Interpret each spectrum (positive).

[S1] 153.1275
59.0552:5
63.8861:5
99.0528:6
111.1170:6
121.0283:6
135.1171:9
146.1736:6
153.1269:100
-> C10H17O+; most likely C10H16O as [M+H]+. No structure assigned. Observed at 7 s.

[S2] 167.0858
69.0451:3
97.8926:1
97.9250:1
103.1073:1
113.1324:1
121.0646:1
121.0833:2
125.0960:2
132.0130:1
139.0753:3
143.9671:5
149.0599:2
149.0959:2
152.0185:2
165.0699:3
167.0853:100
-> Unassigned. Observed at 37 s.

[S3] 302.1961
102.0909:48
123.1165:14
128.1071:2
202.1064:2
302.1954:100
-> Tentatively CC1(C)CC(OC(=O)CCC(=O)O)CC(C)(C)N1CCO or a related isomer (C15H27NO5, [M+H]+). Confidence 0.52. Observed at 38 s.
Ranked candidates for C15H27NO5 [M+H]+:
CC1(C)CC(OC(=O)CCC(=O)O)CC(C)(C)N1CCO: 0.38
CC1(C)CC(O)CC(C)(C)N1CCOC(=O)CCC(=O)O: 0.05
CCON1C(C)(C)CC(OC(=O)CCC(=O)O)CC1(C)C: 0.04
CC(O)N1C(C)(C)CC(OC(=O)CCC(=O)O)CC1(C)C: 0.03
other: 0.50
Peaks:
102.0909 C5H12NO+
123.1165 C9H15+ (loss of C6H13NO5)
302.1954 C15H28NO5+ (precursor)

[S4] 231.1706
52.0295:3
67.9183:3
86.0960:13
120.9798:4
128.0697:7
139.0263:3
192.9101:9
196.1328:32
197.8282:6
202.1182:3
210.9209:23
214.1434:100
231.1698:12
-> C11H23N2O3+; most likely C11H22N2O3 as [M+H]+. No structure assigned. Confidence 0.77. Observed at 123 s.
Ranked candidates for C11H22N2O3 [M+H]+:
NCCCCCNC(=O)CCCCC(=O)O (in silico): 0.15
NCCCCNC(=O)CCCCCC(=O)O (in silico): 0.05
other: 0.80
Peaks:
86.0960 C5H12N+ (loss of C6H11NO3)
128.0697 C6H10NO2+ (loss of C5H13NO)
196.1328 C11H18NO2+ (loss of H2O + NH3)
214.1434 C11H20NO3+ (loss of NH3)
231.1698 C11H23N2O3+ (precursor)

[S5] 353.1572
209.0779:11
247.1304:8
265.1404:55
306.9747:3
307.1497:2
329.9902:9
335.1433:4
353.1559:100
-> C16H26NaO7+; most likely C16H26O7 as [M+Na]+. No structure assigned. Confidence 0.82. Observed at 223 s.
Peaks:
209.0779 C9H14NaO4+ (loss of C7H12O3)
247.1304 C13H20NaO3+ (loss of C3H6O4)
265.1404 C13H22NaO4+ (loss of C3H4O3)
353.1559 C16H26NaO7+ (precursor)

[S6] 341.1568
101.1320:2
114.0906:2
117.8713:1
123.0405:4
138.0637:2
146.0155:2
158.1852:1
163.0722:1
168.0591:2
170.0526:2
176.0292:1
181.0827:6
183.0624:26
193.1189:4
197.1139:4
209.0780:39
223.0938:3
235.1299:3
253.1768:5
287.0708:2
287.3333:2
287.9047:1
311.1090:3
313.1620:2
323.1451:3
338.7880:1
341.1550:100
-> C15H26NaO7+; most likely C15H26O7 as [M+Na]+. No structure assigned. Confidence 0.77. Observed at 270 s.
Peaks:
123.0405 C5H8NaO2+
181.0827 C8H14NaO3+ (loss of C7H12O4)
183.0624 C7H12NaO4+ (loss of C8H14O3)
193.1189 C10H18NaO2+ (loss of C5H8O5)
197.1139 C9H18NaO3+ (loss of C6H8O4)
209.0780 C9H14NaO4+ (loss of C6H12O3)
223.0938 C10H16NaO4+ (loss of C5H10O3)
235.1299 C12H20NaO3+ (loss of C3H6O4)
253.1768 C13H26NaO3+ (loss of C2O4)
311.1090 C13H20NaO7+ (loss of C2H6)
313.1620 C14H26NaO6+ (loss of CO)
323.1451 C15H24NaO6+ (loss of H2O)
341.1550 C15H26NaO7+ (precursor)

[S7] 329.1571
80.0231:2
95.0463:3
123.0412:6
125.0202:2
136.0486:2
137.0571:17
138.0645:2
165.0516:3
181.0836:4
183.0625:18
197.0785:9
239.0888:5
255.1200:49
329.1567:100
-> Tentative composition C14H26NaO7+. A better scan would help confirm this. Confidence 0.69. Observed at 277 s.
Peaks:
95.0463 C4H8NaO+
123.0412 C5H8NaO2+
125.0202 C4H6NaO3+
137.0571 C6H10NaO2+ (loss of C8H16O5)
165.0516 C7H10NaO3+ (loss of C7H16O4)
181.0836 C8H14NaO3+ (loss of C6H12O4)
183.0625 C7H12NaO4+ (loss of C7H14O3)
197.0785 C8H14NaO4+ (loss of C6H12O3)
239.0888 C10H16NaO5+ (loss of C4H10O2)
255.1200 C11H20NaO5+ (loss of C3H6O2)
329.1567 C14H26NaO7+ (precursor)

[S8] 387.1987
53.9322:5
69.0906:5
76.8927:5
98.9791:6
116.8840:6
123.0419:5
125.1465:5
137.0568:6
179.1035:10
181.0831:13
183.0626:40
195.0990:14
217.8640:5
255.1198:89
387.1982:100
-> C17H32NaO8+; most likely C17H32O8 as [M+Na]+. No structure assigned. Likely class: Fatty Acyls. Confidence 0.87. Observed at 302 s.
Peaks:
123.0419 C5H8NaO2+
137.0568 C6H10NaO2+
179.1035 C9H16NaO2+
181.0831 C8H14NaO3+
183.0626 C7H12NaO4+
195.0990 C9H16NaO3+ (loss of C8H16O5)
255.1198 C11H20NaO5+ (loss of C6H12O3)
387.1982 C17H32NaO8+ (precursor)

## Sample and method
Instrument: LTQ Orbitrap Elite
Run type: blank
Method: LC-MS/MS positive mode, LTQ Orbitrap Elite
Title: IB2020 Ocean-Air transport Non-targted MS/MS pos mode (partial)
